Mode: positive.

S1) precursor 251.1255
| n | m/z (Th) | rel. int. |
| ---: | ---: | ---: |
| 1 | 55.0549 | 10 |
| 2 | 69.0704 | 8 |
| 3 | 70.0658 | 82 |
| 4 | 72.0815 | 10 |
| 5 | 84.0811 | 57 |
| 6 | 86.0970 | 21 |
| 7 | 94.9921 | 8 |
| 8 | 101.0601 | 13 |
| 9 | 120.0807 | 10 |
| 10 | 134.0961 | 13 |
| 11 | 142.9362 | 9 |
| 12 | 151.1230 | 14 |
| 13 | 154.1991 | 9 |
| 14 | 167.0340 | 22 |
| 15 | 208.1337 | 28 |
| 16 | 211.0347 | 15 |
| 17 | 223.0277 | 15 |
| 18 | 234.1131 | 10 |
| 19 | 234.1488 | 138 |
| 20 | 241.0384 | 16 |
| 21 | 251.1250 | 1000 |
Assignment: By mass alone: 134.0961 C9H12N+, 120.0807 C8H10N+, 101.0601 C5H9O2+, 86.0970 C5H12N+, 84.0811 C5H10N+, 72.0815 C4H10N+, 70.0658 C4H8N+, 69.0704 C5H9+, 55.0549 C4H7+. No formula scored well. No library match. Retention 2.6 min.

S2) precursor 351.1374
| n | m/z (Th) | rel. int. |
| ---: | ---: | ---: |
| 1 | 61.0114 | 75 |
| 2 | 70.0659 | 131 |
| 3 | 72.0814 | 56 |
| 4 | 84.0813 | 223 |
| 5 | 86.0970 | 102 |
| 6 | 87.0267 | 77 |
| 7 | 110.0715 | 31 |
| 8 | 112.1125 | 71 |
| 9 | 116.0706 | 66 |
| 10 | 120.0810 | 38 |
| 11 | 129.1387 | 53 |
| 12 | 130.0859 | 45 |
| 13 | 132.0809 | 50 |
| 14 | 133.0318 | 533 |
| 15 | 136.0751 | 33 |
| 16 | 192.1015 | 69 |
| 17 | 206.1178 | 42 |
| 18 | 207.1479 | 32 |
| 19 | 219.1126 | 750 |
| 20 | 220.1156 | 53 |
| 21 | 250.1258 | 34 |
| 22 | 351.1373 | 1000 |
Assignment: Ranked ion formulas (unconfirmed): C17H23N2O4S+, score 0.63. The first would be C17H22N2O4S as [M+H]+. Under C17H23N2O4S+: peaks explained: 250.1258 C14H20NOS+, 219.1126 C12H15N2O2+, 206.1178 C12H16NO2+, 192.1015 C11H14NO2+, 136.0751 C8H10NO+, 133.0318 C5H9O2S+, 132.0809 C9H10N+, 130.0859 C6H12NO2+, 129.1387 C7H17N2+, 120.0810 C8H10N+, 116.0706 C5H10NO2+, 112.1125 C7H14N+, 87.0267 C4H7S+, 86.0970 C5H12N+, 84.0813 C5H10N+, 72.0814 C4H10N+, 70.0659 C4H8N+, 61.0114 C2H5S+. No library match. Retention 2.6 min.

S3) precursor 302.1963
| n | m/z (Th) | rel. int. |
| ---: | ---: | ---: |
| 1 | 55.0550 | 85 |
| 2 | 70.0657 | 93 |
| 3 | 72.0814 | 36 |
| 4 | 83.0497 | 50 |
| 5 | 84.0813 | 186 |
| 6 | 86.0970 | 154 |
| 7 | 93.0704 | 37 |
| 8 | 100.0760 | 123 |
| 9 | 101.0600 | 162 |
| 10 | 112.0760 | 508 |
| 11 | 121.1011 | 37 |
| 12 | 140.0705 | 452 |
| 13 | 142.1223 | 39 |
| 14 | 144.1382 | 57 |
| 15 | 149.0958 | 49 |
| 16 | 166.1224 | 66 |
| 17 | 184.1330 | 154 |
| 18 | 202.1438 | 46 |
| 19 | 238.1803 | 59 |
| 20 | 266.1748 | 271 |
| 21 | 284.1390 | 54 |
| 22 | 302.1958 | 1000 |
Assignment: C15H28NO5+; most likely C15H27NO5 as [M+H]+. No structure assigned. Estimated probability 0.89. Retention 2.6 min.
Annotated peaks: 302.1958 C15H28NO5+ precursor; 266.1748 C15H24NO3+ (2 H2O lost); 238.1803 C14H24NO2+ (CH2O2 + H2O lost); 202.1438 C10H20NO3+; 184.1330 C10H18NO2+; 166.1224 C10H16NO+; 149.0958 C10H13O+; 144.1382 C8H18NO+; 142.1223 C8H16NO+; 140.0705 C7H10NO2+; 121.1011 C9H13+; 112.0760 C6H10NO+; 101.0600 C5H9O2+; 100.0760 C5H10NO+; 93.0704 C7H9+; 86.0970 C5H12N+; 84.0813 C5H10N+; 83.0497 C5H7O+; 72.0814 C4H10N+; 70.0657 C4H8N+; 55.0550 C4H7+

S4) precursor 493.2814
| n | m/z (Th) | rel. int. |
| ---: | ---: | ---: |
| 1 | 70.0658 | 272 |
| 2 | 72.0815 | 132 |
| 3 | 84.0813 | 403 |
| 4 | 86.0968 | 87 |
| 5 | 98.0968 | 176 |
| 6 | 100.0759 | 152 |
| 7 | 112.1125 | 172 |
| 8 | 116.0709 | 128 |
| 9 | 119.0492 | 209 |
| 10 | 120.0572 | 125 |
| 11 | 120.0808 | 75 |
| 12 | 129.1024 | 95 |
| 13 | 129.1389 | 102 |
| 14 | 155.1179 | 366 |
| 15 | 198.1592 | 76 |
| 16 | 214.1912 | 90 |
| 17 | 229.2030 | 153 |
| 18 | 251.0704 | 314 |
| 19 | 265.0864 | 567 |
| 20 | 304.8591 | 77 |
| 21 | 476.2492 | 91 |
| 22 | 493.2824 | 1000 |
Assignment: [M+H]+ of C28H36N4O4; a weak lead is O=C1C2c3cc(ccc3OC2c2ccc(O)cc2)C2CC(O)=NCCCN1CCCCNCCCN2 or something close to it. Estimated probability 0.51. Retention 2.7 min.
Possible structures for C28H36N4O4 [M+H]+ (probability): 37% O=C1C2c3cc(ccc3OC2c2ccc(O)cc2)C2CC(O)=NCCCN1CCCCNCCCN2; 6% O=C1CC2NCCCNCCCCN(CCCN1)C(=O)C=Cc1ccc(O)c(c1)Oc1ccc2cc1; 4% O=C1CC2NCCCCNCCCN(CCCN1)C(=O)C1c3cc2ccc3OC1c1ccc(O)cc1; 4% O=C1CC2NCCCNCCCCN(CCCN1)C(=O)C1c3c(cccc32)OC1c1ccc(O)cc1; 49% something else
Annotated peaks: 493.2824 C28H37N4O4+ precursor; 265.0864 C17H13O3+; 251.0704 C16H11O3+; 229.2030 C11H25N4O+; 214.1912 C11H24N3O+; 155.1179 C8H15N2O+; 129.1389 C7H17N2+; 129.1024 C6H13N2O+; 120.0808 C8H10N+; 120.0572 C8H8O+•; 119.0492 C8H7O+; 116.0709 C5H10NO2+; 112.1125 C7H14N+; 100.0759 C5H10NO+; 98.0968 C6H12N+; 86.0968 C5H12N+; 84.0813 C5H10N+; 72.0815 C4H10N+; 70.0658 C4H8N+

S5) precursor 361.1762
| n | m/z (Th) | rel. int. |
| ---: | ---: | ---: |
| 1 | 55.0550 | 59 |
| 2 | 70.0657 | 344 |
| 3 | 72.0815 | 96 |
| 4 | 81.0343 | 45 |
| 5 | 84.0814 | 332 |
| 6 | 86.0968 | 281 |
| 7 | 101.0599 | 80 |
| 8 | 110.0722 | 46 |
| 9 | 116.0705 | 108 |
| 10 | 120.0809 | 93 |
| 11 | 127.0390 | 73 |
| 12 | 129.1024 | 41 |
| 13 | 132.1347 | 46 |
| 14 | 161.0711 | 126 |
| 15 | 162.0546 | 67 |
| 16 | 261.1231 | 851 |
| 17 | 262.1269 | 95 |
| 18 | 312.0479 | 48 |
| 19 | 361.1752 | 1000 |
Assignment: By mass alone: 127.0390 C6H7O3+, 120.0809 C8H10N+, 116.0705 C5H10NO2+, 101.0599 C5H9O2+, 86.0968 C5H12N+, 84.0814 C5H10N+, 81.0343 C5H5O+, 72.0815 C4H10N+, 70.0657 C4H8N+, 55.0550 C4H7+. Ranked ion formulas (unconfirmed): C19H25N2O5+, score 0.45. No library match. Retention 2.7 min.

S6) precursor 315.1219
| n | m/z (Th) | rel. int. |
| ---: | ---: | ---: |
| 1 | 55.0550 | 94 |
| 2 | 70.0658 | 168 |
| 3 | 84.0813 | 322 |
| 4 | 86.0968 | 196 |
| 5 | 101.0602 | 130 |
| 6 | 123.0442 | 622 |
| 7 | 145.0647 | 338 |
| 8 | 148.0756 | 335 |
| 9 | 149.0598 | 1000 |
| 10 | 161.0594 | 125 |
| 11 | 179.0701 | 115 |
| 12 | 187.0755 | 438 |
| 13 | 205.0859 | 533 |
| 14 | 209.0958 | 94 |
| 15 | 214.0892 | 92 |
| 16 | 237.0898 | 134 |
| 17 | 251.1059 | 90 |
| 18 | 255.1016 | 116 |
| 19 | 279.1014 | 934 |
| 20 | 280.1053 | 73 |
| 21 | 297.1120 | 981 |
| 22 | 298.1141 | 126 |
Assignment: Neutral losses: H2O to 297.1120, 2 H2O to 279.1014, C2H4O2 to 255.1016. By mass alone: 123.0442 C7H7O2+, 101.0602 C5H9O2+, 86.0968 C5H12N+, 84.0813 C5H10N+, 70.0658 C4H8N+, 55.0550 C4H7+. Ranked ion formulas (unconfirmed): C13H20ClN4O3+, score 0.11. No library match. Retention 2.7 min.

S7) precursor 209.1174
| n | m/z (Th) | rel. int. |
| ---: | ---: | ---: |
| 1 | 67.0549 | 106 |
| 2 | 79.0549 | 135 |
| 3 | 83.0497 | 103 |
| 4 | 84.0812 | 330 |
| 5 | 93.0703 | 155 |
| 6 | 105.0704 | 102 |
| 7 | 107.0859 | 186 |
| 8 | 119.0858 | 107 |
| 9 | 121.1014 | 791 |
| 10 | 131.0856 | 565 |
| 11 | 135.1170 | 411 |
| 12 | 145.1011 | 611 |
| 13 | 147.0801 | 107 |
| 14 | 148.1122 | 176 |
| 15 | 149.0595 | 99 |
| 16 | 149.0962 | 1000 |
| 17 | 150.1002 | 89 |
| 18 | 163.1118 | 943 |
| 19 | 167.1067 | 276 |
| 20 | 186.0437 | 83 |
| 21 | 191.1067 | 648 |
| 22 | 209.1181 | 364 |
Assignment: Neutral losses: H2O to 191.1067, CH2O2 to 163.1118, C2H4O2 to 149.0962, CH2O2 + H2O to 145.1011. By mass alone: 163.1118 C11H15O+, 149.0962 C10H13O+, 148.1122 C10H14N+, 145.1011 C11H13+, 135.1170 C10H15+, 131.0856 C10H11+, 121.1014 C9H13+, 119.0858 C9H11+, 107.0859 C8H11+, 105.0704 C8H9+, 93.0703 C7H9+, 84.0812 C5H10N+, 83.0497 C5H7O+, 79.0549 C6H7+, 67.0549 C5H7+. No formula scored well. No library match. Retention 2.7 min.

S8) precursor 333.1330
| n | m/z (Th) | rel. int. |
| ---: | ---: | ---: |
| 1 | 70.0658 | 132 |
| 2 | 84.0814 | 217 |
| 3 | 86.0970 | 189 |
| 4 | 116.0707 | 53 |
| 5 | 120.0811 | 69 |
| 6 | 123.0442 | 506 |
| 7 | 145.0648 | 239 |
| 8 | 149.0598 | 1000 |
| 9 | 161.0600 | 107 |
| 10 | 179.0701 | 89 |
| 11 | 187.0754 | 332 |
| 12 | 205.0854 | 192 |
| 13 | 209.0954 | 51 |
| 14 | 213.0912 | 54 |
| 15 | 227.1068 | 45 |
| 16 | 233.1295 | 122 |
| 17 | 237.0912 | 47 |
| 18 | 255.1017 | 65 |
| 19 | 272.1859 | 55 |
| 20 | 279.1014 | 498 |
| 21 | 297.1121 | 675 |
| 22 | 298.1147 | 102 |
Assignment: Neutral losses: 2 H2O to 297.1121, 3 H2O to 279.1014, C6H10O4 to 187.0754. By mass alone: 123.0442 C7H7O2+, 120.0811 C8H10N+, 116.0707 C5H10NO2+, 86.0970 C5H12N+, 84.0814 C5H10N+, 70.0658 C4H8N+. No formula scored well. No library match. Retention 2.7 min.

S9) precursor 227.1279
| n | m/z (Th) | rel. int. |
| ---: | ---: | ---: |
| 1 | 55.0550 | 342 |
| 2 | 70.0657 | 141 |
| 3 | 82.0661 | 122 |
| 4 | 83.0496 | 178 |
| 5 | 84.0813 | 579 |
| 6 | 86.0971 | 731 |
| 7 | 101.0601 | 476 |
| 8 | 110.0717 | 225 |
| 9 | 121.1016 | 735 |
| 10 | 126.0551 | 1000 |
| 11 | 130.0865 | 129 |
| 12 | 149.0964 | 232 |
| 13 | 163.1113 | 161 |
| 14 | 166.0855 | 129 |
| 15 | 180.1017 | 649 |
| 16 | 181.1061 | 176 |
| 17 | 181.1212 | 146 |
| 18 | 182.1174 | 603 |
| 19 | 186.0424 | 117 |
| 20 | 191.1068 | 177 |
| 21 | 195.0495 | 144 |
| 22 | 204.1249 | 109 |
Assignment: Neutral losses: 2 H2O to 191.1068, CH2O2 + H2O to 163.1113. By mass alone: 149.0964 C10H13O+, 121.1016 C9H13+, 101.0601 C5H9O2+, 86.0971 C5H12N+, 84.0813 C5H10N+, 83.0496 C5H7O+, 70.0657 C4H8N+, 55.0550 C4H7+. No formula scored well. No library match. Retention 2.7 min.

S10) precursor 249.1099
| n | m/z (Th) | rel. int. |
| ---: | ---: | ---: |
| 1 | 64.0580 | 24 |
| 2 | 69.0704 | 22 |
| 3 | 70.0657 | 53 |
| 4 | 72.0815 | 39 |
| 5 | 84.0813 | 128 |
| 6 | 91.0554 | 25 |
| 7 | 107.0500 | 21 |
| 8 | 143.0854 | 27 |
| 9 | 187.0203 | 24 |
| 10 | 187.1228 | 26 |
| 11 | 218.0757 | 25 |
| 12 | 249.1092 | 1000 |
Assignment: By mass alone: 107.0500 C7H7O+, 84.0813 C5H10N+, 72.0815 C4H10N+, 70.0657 C4H8N+, 69.0704 C5H9+. No formula scored well. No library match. Retention 2.7 min.

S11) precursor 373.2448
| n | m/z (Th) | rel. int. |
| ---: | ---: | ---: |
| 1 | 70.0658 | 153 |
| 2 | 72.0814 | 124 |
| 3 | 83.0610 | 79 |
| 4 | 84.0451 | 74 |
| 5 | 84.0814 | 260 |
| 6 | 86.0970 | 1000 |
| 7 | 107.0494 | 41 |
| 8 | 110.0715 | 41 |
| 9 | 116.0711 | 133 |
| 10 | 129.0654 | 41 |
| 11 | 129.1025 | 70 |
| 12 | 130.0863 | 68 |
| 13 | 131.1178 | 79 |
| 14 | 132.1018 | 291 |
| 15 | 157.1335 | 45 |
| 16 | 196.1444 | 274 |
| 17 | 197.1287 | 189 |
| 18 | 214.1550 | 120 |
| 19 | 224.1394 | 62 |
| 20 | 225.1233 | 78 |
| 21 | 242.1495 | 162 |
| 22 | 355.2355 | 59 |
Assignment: [M+H]+ of C17H32N4O5; a weak lead is Gln-Leu-Ile, CCC(C)C(NC(=O)C(CC(C)C)NC(=O)C(N)CCC(N)=O)C(=O)O or something close to it. Estimated probability 0.51. Retention 2.7 min.
Annotated peaks: 355.2355 C17H31N4O4+ (H2O lost); 242.1495 C11H20N3O3+; 225.1233 C11H17N2O3+; 224.1394 C11H18N3O2+; 214.1550 C10H20N3O2+; 197.1287 C10H17N2O2+; 196.1444 C10H18N3O+; 157.1335 C8H17N2O+; 132.1018 C6H14NO2+; 131.1178 C6H15N2O+; 130.0863 C6H12NO2+; 129.1025 C6H13N2O+; 129.0654 C5H9N2O2+; 116.0711 C5H10NO2+; 110.0715 C5H8N3+; 107.0494 C7H7O+; 86.0970 C5H12N+; 84.0814 C5H10N+; 84.0451 C4H6NO+; 83.0610 C4H7N2+; 72.0814 C4H10N+; 70.0658 C4H8N+

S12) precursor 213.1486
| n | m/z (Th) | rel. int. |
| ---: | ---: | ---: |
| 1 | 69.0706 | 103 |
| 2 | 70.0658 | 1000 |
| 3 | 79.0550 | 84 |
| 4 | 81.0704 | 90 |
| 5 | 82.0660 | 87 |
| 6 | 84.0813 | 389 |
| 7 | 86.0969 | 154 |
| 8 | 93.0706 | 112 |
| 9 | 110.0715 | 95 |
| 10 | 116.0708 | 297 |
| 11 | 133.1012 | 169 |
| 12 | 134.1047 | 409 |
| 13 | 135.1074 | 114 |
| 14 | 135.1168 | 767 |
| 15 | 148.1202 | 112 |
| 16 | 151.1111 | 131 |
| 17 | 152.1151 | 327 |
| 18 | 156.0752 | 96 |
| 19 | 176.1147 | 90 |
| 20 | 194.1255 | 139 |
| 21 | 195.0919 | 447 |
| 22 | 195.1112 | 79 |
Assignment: By mass alone: 135.1168 C10H15+, 93.0706 C7H9+, 81.0704 C6H9+, 79.0550 C6H7+, 69.0706 C5H9+. No formula scored well. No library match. Retention 2.7 min.

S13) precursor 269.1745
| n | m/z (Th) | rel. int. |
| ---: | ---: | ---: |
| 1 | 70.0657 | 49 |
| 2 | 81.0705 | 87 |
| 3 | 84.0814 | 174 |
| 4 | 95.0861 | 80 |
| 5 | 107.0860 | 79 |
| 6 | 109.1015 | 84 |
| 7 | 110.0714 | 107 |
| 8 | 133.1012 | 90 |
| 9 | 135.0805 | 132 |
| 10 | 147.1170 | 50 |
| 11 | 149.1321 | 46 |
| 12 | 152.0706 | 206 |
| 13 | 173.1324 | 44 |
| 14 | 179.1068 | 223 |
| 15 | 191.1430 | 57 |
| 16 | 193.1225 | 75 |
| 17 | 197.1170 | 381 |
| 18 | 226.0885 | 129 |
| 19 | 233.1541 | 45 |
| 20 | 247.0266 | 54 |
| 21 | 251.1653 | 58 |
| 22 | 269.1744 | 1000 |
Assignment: Neutral losses: H2O to 251.1653, 2 H2O to 233.1541. By mass alone: 149.1321 C11H17+, 147.1170 C11H15+, 135.0805 C9H11O+, 133.1012 C10H13+, 110.0714 C5H8N3+, 109.1015 C8H13+, 107.0860 C8H11+, 95.0861 C7H11+, 84.0814 C5H10N+, 81.0705 C6H9+, 70.0657 C4H8N+. No formula scored well. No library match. Retention 2.7 min.

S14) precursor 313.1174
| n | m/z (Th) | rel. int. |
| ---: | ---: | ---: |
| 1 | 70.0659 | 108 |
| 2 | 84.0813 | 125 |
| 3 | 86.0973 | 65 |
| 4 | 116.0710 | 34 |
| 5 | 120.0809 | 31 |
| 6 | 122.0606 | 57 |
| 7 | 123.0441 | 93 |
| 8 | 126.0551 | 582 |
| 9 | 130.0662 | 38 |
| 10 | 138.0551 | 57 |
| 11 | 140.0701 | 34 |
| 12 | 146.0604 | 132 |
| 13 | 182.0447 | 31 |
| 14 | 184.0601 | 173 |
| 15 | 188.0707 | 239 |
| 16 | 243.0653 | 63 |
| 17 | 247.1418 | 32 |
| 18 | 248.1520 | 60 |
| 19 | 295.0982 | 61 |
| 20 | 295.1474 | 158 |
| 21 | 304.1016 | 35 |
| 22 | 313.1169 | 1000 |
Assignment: By mass alone: 138.0551 C7H8NO2+, 126.0551 C6H8NO2+, 123.0441 C7H7O2+, 122.0606 C7H8NO+, 120.0809 C8H10N+, 116.0710 C5H10NO2+, 86.0973 C5H12N+, 84.0813 C5H10N+, 70.0659 C4H8N+. Ranked ion formulas (unconfirmed): C17H17N2O4+, score 0.24. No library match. Retention 2.7 min.

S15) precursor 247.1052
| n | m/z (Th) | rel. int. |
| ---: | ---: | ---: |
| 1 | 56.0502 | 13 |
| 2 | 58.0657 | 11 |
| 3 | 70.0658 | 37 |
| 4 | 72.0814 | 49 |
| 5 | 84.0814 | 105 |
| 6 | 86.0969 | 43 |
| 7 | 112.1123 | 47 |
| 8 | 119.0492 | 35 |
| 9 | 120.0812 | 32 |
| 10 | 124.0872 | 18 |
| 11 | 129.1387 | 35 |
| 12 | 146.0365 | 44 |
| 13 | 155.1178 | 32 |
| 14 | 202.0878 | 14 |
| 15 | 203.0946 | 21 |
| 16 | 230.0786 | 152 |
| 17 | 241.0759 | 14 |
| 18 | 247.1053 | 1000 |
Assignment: C11H16N2NaO3+; most likely C11H16N2O3 as [M+Na]+. No structure assigned. This ion alone may not settle the call. Estimated probability 0.80. Retention 2.7 min.
Annotated peaks: 247.1053 C11H16N2NaO3+ precursor; 230.0786 C11H13NNaO3+ (NH3 lost); 155.1178 C8H15N2O+ (C3HNaO2 lost); 146.0365 C9H6O2+•; 120.0812 C8H10N+; 119.0492 C8H7O+; 112.1123 C7H14N+; 86.0969 C5H12N+; 84.0814 C5H10N+; 72.0814 C4H10N+; 70.0658 C4H8N+; 58.0657 C3H8N+; 56.0502 C3H6N+

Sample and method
Source: Rattus norvegicus
Acquired on: Q Exactive
Time: time point 1
Latitude and longitude as deposited: 42.06 N, 87.67 W
Method: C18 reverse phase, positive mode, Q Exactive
Treatment: control diet
Strain: Sprague Dawley
Material: feces
Extract: methanol-water methanol-water (1:1)
Project: ONR Primary - Stool and Plasma
Keywords: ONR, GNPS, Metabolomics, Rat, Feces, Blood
